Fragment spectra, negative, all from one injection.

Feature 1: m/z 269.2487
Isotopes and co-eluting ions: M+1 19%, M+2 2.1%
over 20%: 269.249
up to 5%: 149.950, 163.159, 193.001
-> Ion formula probably C17H33O2-. RT = 9.3 min

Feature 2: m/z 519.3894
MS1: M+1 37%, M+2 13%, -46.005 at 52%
over 20%: 473.385 [C27H53O6- (CH2O2 lost)], 474.383
5 to 20%: 126.898, 126.904, 137.062 [C8H9O2-], 516.598
-> Ion formula probably C28H55O8-. A better scan would help confirm this. RT = 9.3 min

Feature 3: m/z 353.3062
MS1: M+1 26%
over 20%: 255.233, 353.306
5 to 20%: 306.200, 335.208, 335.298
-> Composition C22H41O3-; not identified further. A better scan would help confirm this. RT = 9.3 min

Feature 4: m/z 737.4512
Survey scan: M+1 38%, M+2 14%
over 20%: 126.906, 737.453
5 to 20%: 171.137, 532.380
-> Composition C37H69O12S-; not identified further. A better scan would help confirm this. RT = 9.3 min

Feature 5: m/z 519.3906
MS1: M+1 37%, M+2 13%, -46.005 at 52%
over 20%: 473.386 [C27H53O6- (CH2O2 lost)], 474.386, 475.375
5 to 20%: 126.905
-> Composition C28H55O8-; not identified further. A better scan would help confirm this. RT = 9.3 min

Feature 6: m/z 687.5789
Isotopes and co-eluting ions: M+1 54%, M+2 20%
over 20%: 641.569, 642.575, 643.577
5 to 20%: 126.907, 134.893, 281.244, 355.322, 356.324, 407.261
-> Reads as inorganic or metal-containing ion. RT = 9.3 min

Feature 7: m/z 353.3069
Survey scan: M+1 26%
over 20%: 255.233 [C16H31O2- (C6H10O lost)], 307.266, 309.316 [C21H41O- (CO2 lost)], 353.305 [C22H41O3- precursor]
-> Composition C22H41O3-; not identified further. RT = 9.3 min

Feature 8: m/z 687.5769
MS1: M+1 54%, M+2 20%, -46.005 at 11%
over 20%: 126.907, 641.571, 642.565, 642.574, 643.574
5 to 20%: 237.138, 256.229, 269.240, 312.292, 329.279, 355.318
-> Reads as inorganic or metal-containing ion. RT = 9.3 min

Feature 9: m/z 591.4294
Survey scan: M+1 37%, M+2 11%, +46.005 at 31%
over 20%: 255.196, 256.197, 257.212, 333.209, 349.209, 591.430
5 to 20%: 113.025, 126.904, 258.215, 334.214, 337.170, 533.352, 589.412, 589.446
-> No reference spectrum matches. Ranked ion formulas (unconfirmed): C34H60N2O4P- (74% of fragment height). RT = 9.3 min

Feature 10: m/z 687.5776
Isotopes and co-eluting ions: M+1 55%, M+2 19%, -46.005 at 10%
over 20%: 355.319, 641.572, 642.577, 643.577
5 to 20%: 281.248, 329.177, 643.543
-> Reads as inorganic or metal-containing ion. RT = 9.4 min

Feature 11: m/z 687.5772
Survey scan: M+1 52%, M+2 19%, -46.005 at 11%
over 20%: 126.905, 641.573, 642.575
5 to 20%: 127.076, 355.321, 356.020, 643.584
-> Reads as inorganic or metal-containing ion. RT = 9.4 min

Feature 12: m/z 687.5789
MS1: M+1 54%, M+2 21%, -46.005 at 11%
over 20%: 641.571 [C39H77O6- (CH2O2 lost)], 642.574
5 to 20%: 126.907, 643.569
-> Ion formula probably C40H79O8-. A better scan would help confirm this. RT = 9.4 min

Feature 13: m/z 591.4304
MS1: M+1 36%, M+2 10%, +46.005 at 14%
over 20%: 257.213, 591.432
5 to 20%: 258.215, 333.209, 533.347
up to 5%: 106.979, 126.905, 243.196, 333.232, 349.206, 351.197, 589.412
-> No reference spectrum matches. Ranked ion formulas (unconfirmed): C34H60N2O4P- (73% of fragment height). RT = 9.5 min

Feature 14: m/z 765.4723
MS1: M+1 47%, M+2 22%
over 20%: 253.220, 529.258 [C26H42O9P-], 765.472 [C42H70O10P- precursor]
5 to 20%: 299.200 [C13H32O5P-], 301.222, 530.257
-> Ion formula probably C42H70O10P-. RT = 9.5 min

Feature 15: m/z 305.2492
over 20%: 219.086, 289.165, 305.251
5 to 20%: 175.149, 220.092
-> Ion formula probably C20H33O2-. A better scan would help confirm this. The spectrum may be mixed. RT = 9.5 min

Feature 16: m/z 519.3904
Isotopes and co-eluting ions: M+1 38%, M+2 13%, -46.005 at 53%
over 20%: 473.385 [C27H53O6- (CH2O2 lost)], 474.388
5 to 20%: 112.986, 161.101, 475.385
-> Composition C28H55O8-; not identified further. A better scan would help confirm this. RT = 9.6 min

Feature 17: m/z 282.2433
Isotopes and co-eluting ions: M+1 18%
over 20%: 237.222 [C16H29O- (CH3NO lost)], 282.245 [C17H32NO2- precursor]
5 to 20%: 229.906, 238.227, 272.155
-> Ion formula probably C17H32NO2-. A better scan would help confirm this. RT = 9.6 min

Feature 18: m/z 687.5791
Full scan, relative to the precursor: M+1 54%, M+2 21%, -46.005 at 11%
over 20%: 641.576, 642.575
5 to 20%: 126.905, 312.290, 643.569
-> Ion formula probably C40H79O8-. A better scan would help confirm this. RT = 9.6 min

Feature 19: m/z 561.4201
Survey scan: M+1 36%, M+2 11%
over 20%: 227.202 [C14H27O2-], 561.420 [C31H61O6S- precursor]
5 to 20%: 228.207, 241.217 [C15H29O2-], 256.236, 333.213, 501.415 [C29H57O6- (C2H4S lost)]
-> Ion formula probably C31H61O6S-. RT = 9.7 min

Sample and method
Species: Asparagopsis taxiformis
MS platform: Bruker timsTOF
Sample metadata: material: gametophyte thalli; time: Spring; sampling year: 2022; sample source: sample; temp: 18
Project: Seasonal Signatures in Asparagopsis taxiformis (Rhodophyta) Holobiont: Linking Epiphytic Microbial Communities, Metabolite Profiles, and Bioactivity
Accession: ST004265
